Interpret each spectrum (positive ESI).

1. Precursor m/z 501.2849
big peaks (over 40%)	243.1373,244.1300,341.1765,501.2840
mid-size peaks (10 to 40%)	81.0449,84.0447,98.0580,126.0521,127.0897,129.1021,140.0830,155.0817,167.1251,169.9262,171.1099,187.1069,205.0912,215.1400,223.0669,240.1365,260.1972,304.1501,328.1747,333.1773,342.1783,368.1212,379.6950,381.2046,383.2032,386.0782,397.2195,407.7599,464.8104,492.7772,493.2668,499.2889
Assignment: Small ions: 84.0447 C4H6NO+, 81.0449 C4H5N2+. Commonly read as 84.0447 (glutamate or glutamine fragment), though other structures fit. Eluted at 156 s.

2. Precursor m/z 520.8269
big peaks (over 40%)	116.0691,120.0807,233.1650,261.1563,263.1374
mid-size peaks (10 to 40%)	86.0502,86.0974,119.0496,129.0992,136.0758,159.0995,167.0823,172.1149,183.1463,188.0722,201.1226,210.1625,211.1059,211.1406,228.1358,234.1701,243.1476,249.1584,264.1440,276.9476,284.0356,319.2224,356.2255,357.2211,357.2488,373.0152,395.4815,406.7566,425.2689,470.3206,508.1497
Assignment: Small ions: 120.0807 C8H10N+, 86.0974 C5H12N+. Commonly read as 120.0807 (phenylalanine immonium), 86.0974 (leucine or isoleucine immonium), though other structures fit. Eluted at 269 s.

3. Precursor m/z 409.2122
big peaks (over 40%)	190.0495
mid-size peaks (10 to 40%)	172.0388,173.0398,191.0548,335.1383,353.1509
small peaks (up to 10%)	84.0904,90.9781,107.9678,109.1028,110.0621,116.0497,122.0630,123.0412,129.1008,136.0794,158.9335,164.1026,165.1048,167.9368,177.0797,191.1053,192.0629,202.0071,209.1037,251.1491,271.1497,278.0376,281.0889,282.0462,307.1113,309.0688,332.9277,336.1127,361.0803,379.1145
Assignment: Neutral losses: C4H8 to 353.1509. Small ions: 116.0497 C8H6N+. Eluted at 334 s.

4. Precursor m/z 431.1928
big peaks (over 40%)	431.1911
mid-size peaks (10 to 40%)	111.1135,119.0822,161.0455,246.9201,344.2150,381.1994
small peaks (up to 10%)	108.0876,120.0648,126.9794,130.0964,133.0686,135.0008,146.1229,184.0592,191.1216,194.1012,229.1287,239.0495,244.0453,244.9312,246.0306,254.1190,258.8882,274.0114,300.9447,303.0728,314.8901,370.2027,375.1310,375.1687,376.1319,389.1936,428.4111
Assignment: Neutral losses: C4H8 to 375.1310. Small ions: 130.0964 C5H12N3O+, 120.0648 C4H10NO3+. Eluted at 338 s.

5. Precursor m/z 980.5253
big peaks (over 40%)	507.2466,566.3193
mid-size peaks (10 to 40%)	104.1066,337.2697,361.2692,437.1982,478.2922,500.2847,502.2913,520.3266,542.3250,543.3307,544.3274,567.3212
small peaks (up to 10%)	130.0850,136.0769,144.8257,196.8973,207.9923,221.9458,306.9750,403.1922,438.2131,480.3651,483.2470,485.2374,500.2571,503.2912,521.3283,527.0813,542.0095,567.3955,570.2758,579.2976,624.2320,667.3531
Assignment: Small ions: 104.1066 C5H14NO+. Commonly read as 104.1066 (choline), though other structures fit. Eluted at 389 s.

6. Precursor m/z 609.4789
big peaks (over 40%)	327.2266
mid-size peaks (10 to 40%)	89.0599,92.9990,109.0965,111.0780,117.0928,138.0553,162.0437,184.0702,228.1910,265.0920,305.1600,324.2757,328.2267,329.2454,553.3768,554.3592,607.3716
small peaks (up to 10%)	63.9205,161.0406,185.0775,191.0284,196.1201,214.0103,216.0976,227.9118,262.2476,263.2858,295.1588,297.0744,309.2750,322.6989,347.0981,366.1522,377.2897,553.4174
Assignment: Small ions: 138.0553 C7H8NO2+, 89.0599 C4H9O2+. Eluted at 543 s.

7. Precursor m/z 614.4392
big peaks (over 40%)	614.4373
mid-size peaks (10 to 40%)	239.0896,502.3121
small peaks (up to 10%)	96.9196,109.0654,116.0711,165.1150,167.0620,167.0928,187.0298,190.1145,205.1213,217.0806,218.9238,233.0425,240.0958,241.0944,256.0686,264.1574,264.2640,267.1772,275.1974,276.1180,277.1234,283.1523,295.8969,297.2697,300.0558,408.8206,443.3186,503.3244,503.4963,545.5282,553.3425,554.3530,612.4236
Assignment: Small ions: 116.0711 C5H10NO2+, 109.0654 C7H9O+. Eluted at 623 s.

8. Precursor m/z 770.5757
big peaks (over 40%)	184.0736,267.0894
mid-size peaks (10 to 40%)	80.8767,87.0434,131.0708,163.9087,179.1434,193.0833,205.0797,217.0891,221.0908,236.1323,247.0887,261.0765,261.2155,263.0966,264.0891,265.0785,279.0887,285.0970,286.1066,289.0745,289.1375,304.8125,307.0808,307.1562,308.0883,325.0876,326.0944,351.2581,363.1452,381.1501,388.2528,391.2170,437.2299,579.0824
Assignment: Small ions: 131.0708 C6H11O3+, 87.0434 C4H7O2+. Eluted at 708 s.

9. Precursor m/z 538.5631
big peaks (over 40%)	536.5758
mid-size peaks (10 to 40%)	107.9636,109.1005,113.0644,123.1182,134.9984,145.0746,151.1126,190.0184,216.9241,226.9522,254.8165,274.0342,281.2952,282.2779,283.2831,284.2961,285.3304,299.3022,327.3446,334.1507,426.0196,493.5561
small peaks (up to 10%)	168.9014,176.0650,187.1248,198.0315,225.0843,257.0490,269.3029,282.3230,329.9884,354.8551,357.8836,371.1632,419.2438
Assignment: Small ions: 151.1126 C10H15O+, 109.1005 C8H13+. Eluted at 716 s.

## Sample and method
Organism: Homo sapiens
Instrument: maXis
Material: sputum
Method: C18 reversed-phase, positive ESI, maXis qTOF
Project: Cross Sectional CF Sputum Samples
